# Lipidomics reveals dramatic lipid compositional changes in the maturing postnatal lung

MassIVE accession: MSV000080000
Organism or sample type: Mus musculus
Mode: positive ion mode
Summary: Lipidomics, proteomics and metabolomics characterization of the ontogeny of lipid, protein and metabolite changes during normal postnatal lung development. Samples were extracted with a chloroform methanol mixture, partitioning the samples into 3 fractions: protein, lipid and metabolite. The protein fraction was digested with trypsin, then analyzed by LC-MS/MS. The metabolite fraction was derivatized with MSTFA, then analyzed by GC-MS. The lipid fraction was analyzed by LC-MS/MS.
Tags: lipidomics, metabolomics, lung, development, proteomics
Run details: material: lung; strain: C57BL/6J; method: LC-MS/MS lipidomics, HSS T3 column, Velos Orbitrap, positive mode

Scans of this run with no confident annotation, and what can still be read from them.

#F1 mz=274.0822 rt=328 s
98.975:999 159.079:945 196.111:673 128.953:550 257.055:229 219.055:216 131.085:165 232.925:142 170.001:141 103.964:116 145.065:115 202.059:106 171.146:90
Precursor loses NH3 to 257.055. Low-mass fragments fit 131.085 C10H11+.

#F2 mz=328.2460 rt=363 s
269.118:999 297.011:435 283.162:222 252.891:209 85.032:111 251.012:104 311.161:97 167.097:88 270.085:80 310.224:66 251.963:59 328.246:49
Tentative composition C18H34NO4+. This scan alone may not settle the call. Much of the strong signal is not assigned to this ion.

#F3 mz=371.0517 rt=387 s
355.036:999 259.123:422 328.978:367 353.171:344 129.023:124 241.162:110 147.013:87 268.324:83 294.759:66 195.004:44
Likely metal adduct ion. This scan alone may not settle the call. (p = 0.75)

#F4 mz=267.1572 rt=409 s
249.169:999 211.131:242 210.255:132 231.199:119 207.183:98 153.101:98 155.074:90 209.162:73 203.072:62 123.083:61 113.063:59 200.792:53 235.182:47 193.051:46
Tentative composition C15H23O4+. This spectrum alone may not be enough to confirm it. Much of the strong signal is not assigned to this ion.

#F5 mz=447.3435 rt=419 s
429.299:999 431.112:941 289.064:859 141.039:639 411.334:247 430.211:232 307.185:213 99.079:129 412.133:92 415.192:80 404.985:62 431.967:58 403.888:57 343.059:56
Tentative composition C28H47O4+. Much of the strong signal is not assigned to this ion.

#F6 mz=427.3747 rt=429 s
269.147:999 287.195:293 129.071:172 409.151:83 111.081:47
The ion is C26H51O4+. This scan alone may not settle the call. Much of the strong signal is not assigned to this ion.

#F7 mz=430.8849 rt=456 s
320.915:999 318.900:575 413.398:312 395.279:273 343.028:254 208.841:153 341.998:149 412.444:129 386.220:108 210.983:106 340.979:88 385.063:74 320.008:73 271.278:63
Likely inorganic or metal-containing ion. This scan alone may not settle the call. (p = 0.78)

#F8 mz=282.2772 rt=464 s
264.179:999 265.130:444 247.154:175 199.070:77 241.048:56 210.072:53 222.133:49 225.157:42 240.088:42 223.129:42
The ion is C18H36NO+. This scan alone may not settle the call. Much of the strong signal is not assigned to this ion.

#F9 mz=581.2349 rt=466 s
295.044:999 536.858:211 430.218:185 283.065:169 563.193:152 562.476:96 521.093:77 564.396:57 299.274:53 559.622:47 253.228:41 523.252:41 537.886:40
Tentative composition C33H33N4O6+. This scan alone may not settle the call. (p = 0.73).
Peaks:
- 283.065 C10H11N4O6+

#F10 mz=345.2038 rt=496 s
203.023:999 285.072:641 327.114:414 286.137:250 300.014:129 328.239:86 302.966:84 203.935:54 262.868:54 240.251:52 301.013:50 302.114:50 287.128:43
The ion is C21H29O4+. This scan alone may not settle the call. Much of the strong signal is not assigned to this ion.

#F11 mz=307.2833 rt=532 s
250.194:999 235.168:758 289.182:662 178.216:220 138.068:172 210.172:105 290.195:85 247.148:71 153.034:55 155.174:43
The ion is C18H35N4+. This scan alone may not settle the call. Much of the strong signal is not assigned to this ion.

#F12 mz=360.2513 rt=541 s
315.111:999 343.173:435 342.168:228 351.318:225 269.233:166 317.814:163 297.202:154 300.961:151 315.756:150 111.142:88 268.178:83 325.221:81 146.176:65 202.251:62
Tentative composition C22H34NO3+. This scan alone may not settle the call. Much of the strong signal is not assigned to this ion.

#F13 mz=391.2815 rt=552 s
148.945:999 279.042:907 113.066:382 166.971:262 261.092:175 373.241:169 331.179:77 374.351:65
Tentative composition C24H39O4+. This scan alone may not settle the call. Much of the strong signal is not assigned to this ion.

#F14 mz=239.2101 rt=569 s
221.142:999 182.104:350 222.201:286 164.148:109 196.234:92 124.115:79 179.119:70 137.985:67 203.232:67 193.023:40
The ion is C14H27N2O+. This scan alone may not settle the call. Much of the strong signal is not assigned to this ion.

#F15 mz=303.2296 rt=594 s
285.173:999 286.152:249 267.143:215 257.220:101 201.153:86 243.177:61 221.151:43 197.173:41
Tentative composition C20H31O2+. Much of the strong signal is not assigned to this ion.

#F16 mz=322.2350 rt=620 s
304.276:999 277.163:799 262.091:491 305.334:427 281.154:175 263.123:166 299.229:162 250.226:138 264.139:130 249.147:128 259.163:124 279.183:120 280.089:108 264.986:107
Tentative composition C19H32NO3+. Much of the strong signal is not assigned to this ion.

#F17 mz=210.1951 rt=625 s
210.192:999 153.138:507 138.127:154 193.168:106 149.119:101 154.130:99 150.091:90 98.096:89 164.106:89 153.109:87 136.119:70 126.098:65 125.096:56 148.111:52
Formula candidates: C12H24N3+ (43% of fragment height). Top candidate: [M+H]+ of C12H23N3. Assuming C12H24N3+: main product ions: 193.168 C12H21N2+, 153.138 C9H17N2+, 138.127 C9H16N+, 98.096 C6H12N+. Precursor loses NH3 to 193.168.

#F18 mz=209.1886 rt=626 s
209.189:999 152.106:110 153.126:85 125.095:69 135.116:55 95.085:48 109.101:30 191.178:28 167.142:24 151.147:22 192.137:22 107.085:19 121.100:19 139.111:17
Likely formula C14H24O ([M+H]+, ion C14H25O+). (p = 0.86).
Peaks:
- 209.189 precursor
- 191.178 C14H23+ (H2O lost)
- 167.142 C11H19O+ (C3H6 lost)
- 153.126 C10H17O+ (C4H8 lost)
- 151.147 C11H19+ (C3H6O lost)
- 139.111 C9H15O+ (C5H10 lost)
- 135.116 C10H15+ (C4H10O lost)
- 125.095 C8H13O+ (C6H12 lost)
- 121.100 C9H13+ (C5H12O lost)
- 109.101 C8H13+ (C6H12O lost)
- 107.085 C8H11+ (C6H14O lost)
- 95.085 C7H11+ (C7H14O lost)

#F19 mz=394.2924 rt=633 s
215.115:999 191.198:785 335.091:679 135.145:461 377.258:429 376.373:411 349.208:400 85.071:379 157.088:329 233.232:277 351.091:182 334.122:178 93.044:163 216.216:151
Low-mass fragments fit 93.044 C5H5N2+.

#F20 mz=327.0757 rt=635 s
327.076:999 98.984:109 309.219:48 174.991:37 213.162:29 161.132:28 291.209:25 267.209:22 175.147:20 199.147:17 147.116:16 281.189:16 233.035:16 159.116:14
Unassigned.

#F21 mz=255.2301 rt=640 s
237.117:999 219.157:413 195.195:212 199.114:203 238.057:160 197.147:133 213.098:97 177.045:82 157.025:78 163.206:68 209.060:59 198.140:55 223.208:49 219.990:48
The ion is C16H31O2+. This scan alone may not settle the call. Much of the strong signal is not assigned to this ion.

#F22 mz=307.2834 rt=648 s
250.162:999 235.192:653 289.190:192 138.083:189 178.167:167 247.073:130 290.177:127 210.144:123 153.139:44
The ion is C18H35N4+. This scan alone may not settle the call. Much of the strong signal is not assigned to this ion.

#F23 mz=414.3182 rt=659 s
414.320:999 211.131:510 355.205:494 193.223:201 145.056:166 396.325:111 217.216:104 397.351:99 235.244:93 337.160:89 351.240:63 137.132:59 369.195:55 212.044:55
Tentative composition C23H44NO5+.

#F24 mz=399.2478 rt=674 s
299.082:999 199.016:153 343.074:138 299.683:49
Tentative composition C18H40O7P+. Much of the strong signal is not assigned to this ion.

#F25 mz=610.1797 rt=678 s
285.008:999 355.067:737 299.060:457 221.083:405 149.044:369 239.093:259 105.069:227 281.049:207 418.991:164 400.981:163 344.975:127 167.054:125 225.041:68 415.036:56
Low-mass fragments fit 149.044 C5H9O5+, 105.069 C8H9+.

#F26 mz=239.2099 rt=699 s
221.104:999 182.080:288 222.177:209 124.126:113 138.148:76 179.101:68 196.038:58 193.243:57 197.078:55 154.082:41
The ion is C14H27N2O+. This scan alone may not settle the call. Much of the strong signal is not assigned to this ion.

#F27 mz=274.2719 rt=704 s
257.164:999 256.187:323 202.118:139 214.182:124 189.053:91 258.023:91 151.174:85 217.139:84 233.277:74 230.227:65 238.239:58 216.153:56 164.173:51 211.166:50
Tentative composition C16H36NO2+. Much of the strong signal is not assigned to this ion.

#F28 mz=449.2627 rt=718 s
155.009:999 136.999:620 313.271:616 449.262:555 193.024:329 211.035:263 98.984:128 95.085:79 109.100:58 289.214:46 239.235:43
Formula candidates: C22H42O7P+ (100% of fragment height). Top candidate: [M+H]+ of C22H41O7P. Assuming C22H42O7P+: fragments: 313.271 C19H37O3+, 289.214 C19H29O2+, 239.235 C16H31O+, 211.035 C6H12O6P+, 193.024 C6H10O5P+, 155.009 C3H8O5P+, 136.999 C3H6O4P+, 109.100 C8H13+, 98.984 H4O4P+, 95.085 C7H11+.

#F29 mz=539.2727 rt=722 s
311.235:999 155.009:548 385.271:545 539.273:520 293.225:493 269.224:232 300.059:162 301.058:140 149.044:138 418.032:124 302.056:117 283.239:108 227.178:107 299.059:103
Tentative composition C28H44O8P+. This ion alone may not settle the call. (p = 0.64).
Peaks:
- 539.273 precursor
- 311.235 C22H31O+
- 293.225 C22H29+
- 269.224 C20H29+
- 227.178 C17H23+
- 155.009 C3H8O5P+
- 149.044 C5H9O5+
